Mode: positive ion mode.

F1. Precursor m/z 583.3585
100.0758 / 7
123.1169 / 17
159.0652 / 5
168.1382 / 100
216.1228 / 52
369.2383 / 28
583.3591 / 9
Candidate ion formulas, none certain: C30H51N2O9+ (100% of fragment height). Small ions: 123.1169 C9H15+. RT = 10.6 min

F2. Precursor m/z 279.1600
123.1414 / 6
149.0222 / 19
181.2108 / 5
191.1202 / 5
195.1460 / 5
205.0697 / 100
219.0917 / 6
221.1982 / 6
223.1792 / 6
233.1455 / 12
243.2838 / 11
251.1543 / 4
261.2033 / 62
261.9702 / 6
Ion formula probably C16H23O4+. This scan alone may not settle the call. Much of the strong signal is not assigned to this ion. RT = 10.5 min

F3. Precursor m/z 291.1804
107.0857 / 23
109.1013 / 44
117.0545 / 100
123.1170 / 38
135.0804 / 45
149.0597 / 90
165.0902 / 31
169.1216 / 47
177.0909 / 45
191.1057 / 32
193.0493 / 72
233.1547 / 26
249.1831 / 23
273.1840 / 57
Small ions: 123.1170 C9H15+, 117.0545 C5H9O3+, 109.1013 C8H13+. RT = 12.2 min

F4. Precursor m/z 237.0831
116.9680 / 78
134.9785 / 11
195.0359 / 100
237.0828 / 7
Probably not a sample metabolite as such: calcium adduct ion, CaC8H21O3S+. Confidence 0.93. RT = 11.8 min

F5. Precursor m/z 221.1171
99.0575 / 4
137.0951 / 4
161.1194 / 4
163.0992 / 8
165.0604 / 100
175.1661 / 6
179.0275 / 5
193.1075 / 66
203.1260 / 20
Ion formula C13H17O3+; adduct and structure open. This scan alone may not settle the call. Much of the strong signal is not assigned to this ion. RT = 11.4 min

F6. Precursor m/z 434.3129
102.1278 / 63 <C6H16N+>
266.1863 / 25
308.1966 / 8
350.2435 / 100 <C21H34O4+•>
376.2592 / 11
Ion formula probably C22H44NO7+. This ion alone may not settle the call. Confidence 0.61. RT = 11.5 min

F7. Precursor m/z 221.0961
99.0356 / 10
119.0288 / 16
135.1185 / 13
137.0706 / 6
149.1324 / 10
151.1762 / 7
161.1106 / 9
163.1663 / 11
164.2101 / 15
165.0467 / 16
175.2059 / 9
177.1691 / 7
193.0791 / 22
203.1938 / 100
Ion formula C16H13O+; adduct and structure open. This scan alone may not settle the call. Much of the strong signal is not assigned to this ion. RT = 10.3 min

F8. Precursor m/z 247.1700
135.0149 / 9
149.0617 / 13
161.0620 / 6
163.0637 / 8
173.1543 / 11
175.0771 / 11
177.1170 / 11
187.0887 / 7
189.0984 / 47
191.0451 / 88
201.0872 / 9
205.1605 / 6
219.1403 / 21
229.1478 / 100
Ion formula probably C16H23O2+. This scan alone may not settle the call. Much of the strong signal is not assigned to this ion. RT = 10.4 min

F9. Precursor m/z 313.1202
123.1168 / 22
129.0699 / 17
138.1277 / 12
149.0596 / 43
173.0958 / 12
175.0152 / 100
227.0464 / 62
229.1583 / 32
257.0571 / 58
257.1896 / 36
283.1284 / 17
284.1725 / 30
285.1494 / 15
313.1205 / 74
Losses from the precursor: C4H8 to 257.0571. Small ions: 138.1277 C9H16N+, 129.0699 C10H9+, 123.1168 C9H15+. RT = 11.7 min

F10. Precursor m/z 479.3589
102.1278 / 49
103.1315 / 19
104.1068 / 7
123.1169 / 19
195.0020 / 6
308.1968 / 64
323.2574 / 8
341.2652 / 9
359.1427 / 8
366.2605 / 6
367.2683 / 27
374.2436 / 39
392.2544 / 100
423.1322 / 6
Candidate ion formulas, none certain: C26H47N4O4+ (79% of fragment height). Small ions: 123.1169 C9H15+, 104.1068 C5H14NO+, 102.1278 C6H16N+. RT = 12.1 min

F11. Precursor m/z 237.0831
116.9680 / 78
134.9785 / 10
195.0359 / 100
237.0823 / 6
Probably not a sample metabolite as such: calcium adduct ion, CaC8H21O3S+. Confidence 0.93. RT = 10.6 min

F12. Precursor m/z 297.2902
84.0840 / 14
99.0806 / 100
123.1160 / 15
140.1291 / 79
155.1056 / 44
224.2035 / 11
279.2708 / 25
Ion formula probably C18H37N2O+. Much of the strong signal is not assigned to this ion. RT = 9.9 min

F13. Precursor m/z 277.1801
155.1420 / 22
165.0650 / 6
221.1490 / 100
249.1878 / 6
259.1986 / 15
Ion formula C17H25O3+; adduct and structure open. This scan alone may not settle the call. Much of the strong signal is not assigned to this ion. RT = 10.9 min

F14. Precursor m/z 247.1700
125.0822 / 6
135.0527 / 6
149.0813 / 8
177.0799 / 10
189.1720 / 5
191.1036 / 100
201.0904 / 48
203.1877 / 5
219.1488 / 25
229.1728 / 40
Ion formula C16H23O2+; adduct and structure open. This scan alone may not settle the call. Much of the strong signal is not assigned to this ion. RT = 9.4 min

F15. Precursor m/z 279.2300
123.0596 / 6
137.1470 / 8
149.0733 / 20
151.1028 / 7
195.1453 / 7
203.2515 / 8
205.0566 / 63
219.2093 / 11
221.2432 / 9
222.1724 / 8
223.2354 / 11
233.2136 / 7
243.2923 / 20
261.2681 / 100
Ion formula C18H31O2+; adduct and structure open. This scan alone may not settle the call. Much of the strong signal is not assigned to this ion. RT = 11.4 min

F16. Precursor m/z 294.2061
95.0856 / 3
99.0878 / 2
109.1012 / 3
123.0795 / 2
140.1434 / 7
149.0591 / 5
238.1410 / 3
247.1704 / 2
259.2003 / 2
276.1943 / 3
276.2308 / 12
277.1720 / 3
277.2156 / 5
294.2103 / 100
Losses from the precursor: H2O to 276.1943. Small ions: 140.1434 C9H18N+, 109.1012 C8H13+, 95.0856 C7H11+. RT = 11.4 min

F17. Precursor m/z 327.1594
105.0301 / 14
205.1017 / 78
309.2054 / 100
Ion formula C20H23O4+; adduct and structure open. This scan alone may not settle the call. Much of the strong signal is not assigned to this ion. RT = 11.1 min

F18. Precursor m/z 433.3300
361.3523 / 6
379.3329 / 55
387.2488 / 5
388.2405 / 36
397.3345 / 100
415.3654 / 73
Ion formula probably C27H45O4+. Much of the strong signal is not assigned to this ion. RT = 10.3 min

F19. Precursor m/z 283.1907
95.0857 / 33 <C7H11+>
109.1013 / 59 <C8H13+>
123.1169 / 45 <C9H15+>
135.0805 / 31 <C9H11O+>
153.0910 / 32 <C9H13O2+>
163.1481 / 60 <C12H19+>
165.1637 / 83 <C12H21+>
195.1015 / 42 <C11H15O3+>
205.1585 / 52 <C14H21O+>
209.1535 / 78 <C13H21O2+>
233.1536 / 58 <C15H21O2+>
251.1640 / 33 <C15H23O3+>
265.2160 / 47
283.1888 / 100 <C16H27O4+ precursor>
Ion C16H27O4+, likely [M+H]+ of C16H26O4; structure open. Confidence 0.87. RT = 10.5 min

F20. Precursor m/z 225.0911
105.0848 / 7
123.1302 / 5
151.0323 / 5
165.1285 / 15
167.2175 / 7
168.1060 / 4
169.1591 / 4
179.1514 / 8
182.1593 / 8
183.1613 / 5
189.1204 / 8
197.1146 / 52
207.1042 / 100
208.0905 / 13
Ion formula C15H13O2+; adduct and structure open. This scan alone may not settle the call. Much of the strong signal is not assigned to this ion. RT = 9.6 min

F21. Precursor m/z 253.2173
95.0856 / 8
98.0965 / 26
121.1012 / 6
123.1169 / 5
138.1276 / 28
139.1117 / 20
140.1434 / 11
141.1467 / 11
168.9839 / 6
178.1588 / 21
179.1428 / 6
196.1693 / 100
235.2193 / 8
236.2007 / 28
Ion formula probably C16H29O2+. This spectrum alone may not be enough to confirm it. RT = 10.4 min

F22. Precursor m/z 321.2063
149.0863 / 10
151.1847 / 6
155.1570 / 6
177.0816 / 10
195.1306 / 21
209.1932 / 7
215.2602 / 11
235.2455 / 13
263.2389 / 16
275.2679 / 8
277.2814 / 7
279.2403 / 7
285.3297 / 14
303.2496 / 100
Ion formula C19H29O4+; adduct and structure open. This scan alone may not settle the call. Much of the strong signal is not assigned to this ion. RT = 12.0 min

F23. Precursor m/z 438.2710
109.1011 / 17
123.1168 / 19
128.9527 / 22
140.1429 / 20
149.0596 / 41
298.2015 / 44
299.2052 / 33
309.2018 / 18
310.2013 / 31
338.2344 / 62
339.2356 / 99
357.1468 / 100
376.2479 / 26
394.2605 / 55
Small ions: 140.1429 C9H18N+, 123.1168 C9H15+, 109.1011 C8H13+. RT = 11.6 min

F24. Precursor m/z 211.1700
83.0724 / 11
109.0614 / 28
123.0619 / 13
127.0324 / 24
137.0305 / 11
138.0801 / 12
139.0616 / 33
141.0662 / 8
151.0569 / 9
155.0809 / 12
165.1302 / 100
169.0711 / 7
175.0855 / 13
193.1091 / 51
Ion formula C13H23O2+; adduct and structure open. This scan alone may not settle the call. Much of the strong signal is not assigned to this ion. RT = 11.9 min

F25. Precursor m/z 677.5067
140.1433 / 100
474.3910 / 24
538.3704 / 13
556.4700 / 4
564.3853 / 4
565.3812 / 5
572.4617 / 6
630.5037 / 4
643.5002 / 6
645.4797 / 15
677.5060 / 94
Losses from the precursor: CH4O to 645.4797. Small ions: 140.1433 C9H18N+. RT = 11.9 min

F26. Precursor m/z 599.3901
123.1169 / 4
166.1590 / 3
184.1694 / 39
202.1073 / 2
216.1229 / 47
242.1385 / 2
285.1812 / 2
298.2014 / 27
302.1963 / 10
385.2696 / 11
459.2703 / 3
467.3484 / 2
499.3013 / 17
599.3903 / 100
Small ions: 166.1590 C11H20N+, 123.1169 C9H15+. RT = 10.2 min

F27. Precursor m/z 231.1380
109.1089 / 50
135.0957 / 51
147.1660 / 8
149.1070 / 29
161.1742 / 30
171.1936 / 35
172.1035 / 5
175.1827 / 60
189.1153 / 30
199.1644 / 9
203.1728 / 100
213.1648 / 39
Ion formula C15H19O2+; adduct and structure open. This scan alone may not settle the call. Much of the strong signal is not assigned to this ion. RT = 9.8 min

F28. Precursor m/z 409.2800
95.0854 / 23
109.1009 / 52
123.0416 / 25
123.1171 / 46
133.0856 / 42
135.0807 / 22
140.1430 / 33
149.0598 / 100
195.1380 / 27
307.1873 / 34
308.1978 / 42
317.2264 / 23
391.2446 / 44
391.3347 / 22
Candidate ion formulas, none certain: C21H37N4O4+ (83% of fragment height). Small ions: 140.1430 C9H18N+, 123.1171 C9H15+, 109.1009 C8H13+, 95.0854 C7H11+. RT = 12.1 min

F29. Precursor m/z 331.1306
101.0598 / 7 <C5H9O2+>
175.0153 / 65 <C6H8O4P+>
227.0467 / 6 <C10H12O4P+>
231.0778 / 21 <C10H16O4P+>
275.0678 / 20 <C11H16O6P+>
331.1304 / 100 <C15H24O6P+ precursor>
Ion formula probably C15H24O6P+. Confidence 0.50. RT = 10.1 min.
Candidates for C15H23O6P [M+H]+, with the chance of each: CCCCOP(=O)(OCC1(CO)COC1)Oc1ccccc1 (in silico) (0.15) | none of these (0.85)

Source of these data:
Species: Homo sapiens
Acquired on: LTQ Orbitrap Velos
Study design: Primary human airway epithelial cells were infected with icMERS-CoV or mock-infected and collected over a time course (0 to 48 h) for lipidomics. The design allows comparison of infected versus mock cells at matched time points.
Extract: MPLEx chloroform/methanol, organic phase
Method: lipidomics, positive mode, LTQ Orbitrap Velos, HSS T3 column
Time: 36 h
Treatment: mock infection
Material: primary human airway epithelial cells
Dataset: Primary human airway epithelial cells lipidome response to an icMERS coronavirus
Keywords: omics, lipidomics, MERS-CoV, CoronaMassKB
